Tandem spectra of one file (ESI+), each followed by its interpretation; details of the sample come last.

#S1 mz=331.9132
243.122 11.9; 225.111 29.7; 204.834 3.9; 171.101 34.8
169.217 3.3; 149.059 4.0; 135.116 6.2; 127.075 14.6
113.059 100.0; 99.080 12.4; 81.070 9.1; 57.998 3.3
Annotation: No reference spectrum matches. Formula: undetermined. Small ions: 127.075 C7H11O2+, 113.059 C6H9O2+, 99.080 C6H11O+, 81.070 C6H9+. Elutes at 31 s.

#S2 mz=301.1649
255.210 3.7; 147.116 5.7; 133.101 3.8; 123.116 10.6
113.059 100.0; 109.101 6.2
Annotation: Best ion formula, uncertain: C15H25O6+. This ion alone may not settle the call. Elutes at 32 s.
Peaks:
  m/z 109.101 C8H13+
  m/z 113.059 C6H9O2+
  m/z 123.116 C9H15+
  m/z 147.116 C11H15+

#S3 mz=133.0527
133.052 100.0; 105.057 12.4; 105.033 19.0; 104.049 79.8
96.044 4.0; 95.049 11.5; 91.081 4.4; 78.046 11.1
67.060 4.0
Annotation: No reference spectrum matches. Formula: undetermined. Mass differences fit CO to 105.057. Small ions: 104.049 C7H6N+. Elutes at 33 s.

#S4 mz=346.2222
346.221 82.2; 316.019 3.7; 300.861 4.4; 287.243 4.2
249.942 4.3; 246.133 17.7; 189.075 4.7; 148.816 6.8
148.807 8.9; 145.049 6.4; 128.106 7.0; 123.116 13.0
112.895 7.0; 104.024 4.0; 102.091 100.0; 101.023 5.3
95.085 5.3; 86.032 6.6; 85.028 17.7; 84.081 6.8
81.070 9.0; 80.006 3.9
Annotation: Best ion formula, uncertain: C17H32NO6+. Elutes at 35 s.
Peaks:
  m/z 81.070 C6H9+
  m/z 84.081 C5H10N+
  m/z 85.028 C4H5O2+
  m/z 95.085 C7H11+
  m/z 101.023 C4H5O3+
  m/z 102.091 C5H12NO+
  m/z 123.116 C9H15+
  m/z 128.106 C7H14NO+
  m/z 145.049 C6H9O4+
  m/z 189.075 C8H13O5+
  m/z 246.133 C11H20NO5+
  m/z 346.221 C17H32NO6+ (precursor)

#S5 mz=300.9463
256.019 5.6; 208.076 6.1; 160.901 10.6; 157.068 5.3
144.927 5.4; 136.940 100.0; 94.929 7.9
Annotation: Probably not a sample metabolite as such: salt cluster ion, C6H9O6Na2K2+. Elutes at 49 s.

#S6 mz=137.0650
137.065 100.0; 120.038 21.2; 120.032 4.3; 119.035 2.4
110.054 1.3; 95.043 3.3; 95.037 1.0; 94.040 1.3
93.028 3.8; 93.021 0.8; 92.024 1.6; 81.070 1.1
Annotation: The ion is C5H6N5+. The selected precursor is its M+1 isotope peak. Elutes at 58 s.

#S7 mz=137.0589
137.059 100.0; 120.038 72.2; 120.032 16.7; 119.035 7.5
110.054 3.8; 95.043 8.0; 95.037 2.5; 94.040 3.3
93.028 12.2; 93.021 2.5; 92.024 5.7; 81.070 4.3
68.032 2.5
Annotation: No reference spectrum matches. Formula: undetermined. Mass differences fit NH3 to 120.032. Small ions: 92.024 C4H2N3+, 81.070 C6H9+. Elutes at 60 s.

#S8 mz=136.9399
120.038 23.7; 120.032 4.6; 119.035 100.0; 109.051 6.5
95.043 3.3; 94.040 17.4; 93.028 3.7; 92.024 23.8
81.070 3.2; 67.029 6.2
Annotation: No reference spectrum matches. Formula: undetermined. Elutes at 68 s.

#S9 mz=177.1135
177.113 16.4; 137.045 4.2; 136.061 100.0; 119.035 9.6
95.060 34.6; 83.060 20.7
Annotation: Ion C9H13N4+, likely [M+H]+ of C9H12N4; structure open. Some main peaks are unassigned, so the spectrum may be mixed. Elutes at 70 s.

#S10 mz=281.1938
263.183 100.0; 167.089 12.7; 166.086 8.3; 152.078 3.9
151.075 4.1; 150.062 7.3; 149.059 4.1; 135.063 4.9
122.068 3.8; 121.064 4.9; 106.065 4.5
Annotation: The ion is C16H26NO3+. The selected precursor is its M+1 isotope peak. Elutes at 73 s.

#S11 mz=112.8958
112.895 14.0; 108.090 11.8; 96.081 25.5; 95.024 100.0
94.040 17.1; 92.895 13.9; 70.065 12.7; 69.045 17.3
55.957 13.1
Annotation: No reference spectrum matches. Formula: undetermined. Elutes at 87 s.

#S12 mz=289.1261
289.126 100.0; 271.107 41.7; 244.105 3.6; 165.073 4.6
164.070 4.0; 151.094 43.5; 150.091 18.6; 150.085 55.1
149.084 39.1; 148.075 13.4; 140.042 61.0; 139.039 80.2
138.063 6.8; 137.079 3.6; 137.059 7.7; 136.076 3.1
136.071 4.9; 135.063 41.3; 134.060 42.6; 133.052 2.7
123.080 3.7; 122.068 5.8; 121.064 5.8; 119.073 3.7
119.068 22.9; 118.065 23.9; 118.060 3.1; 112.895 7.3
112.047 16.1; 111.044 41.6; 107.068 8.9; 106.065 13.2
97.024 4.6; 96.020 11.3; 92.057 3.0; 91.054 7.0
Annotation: The ion is C16H18NO4+. The selected precursor is its M+1 isotope peak. Elutes at 90 s.

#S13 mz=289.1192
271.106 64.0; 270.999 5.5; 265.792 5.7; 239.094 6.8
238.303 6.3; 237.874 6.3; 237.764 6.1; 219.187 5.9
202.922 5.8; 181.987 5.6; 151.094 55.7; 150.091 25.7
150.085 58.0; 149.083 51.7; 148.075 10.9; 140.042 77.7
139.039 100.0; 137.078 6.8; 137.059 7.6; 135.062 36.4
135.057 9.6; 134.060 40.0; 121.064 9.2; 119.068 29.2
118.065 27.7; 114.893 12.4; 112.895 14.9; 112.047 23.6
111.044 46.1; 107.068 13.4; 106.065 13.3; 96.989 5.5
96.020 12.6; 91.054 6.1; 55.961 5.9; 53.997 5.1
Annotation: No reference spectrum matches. Formula: undetermined. Small ions: 150.091 C9H12NO+, 139.039 C7H7O3+, 121.064 C8H9O+, 118.065 C8H8N+, 111.044 C6H7O2+, 106.065 C7H8N+, 91.054 C7H7+. Elutes at 92 s.

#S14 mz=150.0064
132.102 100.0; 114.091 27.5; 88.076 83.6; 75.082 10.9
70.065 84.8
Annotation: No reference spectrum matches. Formula: undetermined. Elutes at 93 s.

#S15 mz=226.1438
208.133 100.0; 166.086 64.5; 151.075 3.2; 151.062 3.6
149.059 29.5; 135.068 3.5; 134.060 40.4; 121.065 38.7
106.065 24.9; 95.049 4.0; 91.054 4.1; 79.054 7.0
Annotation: [M+H]+ of C12H19NO3; best candidate, uncertain: Metiprenaline, COc1cc(C(O)CNC(C)C)ccc1O. Likely class: Phenols. Elutes at 110 s.
Peaks:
  m/z 79.054 C6H7+
  m/z 91.054 C7H7+
  m/z 95.049 C6H7O+
  m/z 106.065 C7H8N+
  m/z 121.065 C8H9O+
  m/z 149.059 C9H9O2+
  m/z 166.086 C9H12NO2+
  m/z 208.133 C12H18NO2+
Structure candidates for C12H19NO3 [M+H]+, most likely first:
  Metiprenaline, COc1cc(C(O)CNC(C)C)ccc1O (0.61)
  other (0.39)

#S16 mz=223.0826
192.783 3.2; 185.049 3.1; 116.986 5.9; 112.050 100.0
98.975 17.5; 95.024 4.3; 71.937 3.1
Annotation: Ion C9H11N4O3+, likely [M+H]+ of C9H10N4O3; structure open. Elutes at 114 s.
Peaks:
  m/z 95.024 C4H3N2O+
  m/z 112.050 C4H6N3O+

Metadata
Mass spectrometer: Thermo Fusion
Sample: material: metabolite standards; run type: standard; method: positive ion mode
Data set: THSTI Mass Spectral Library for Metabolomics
Keywords: metabolomics, standards
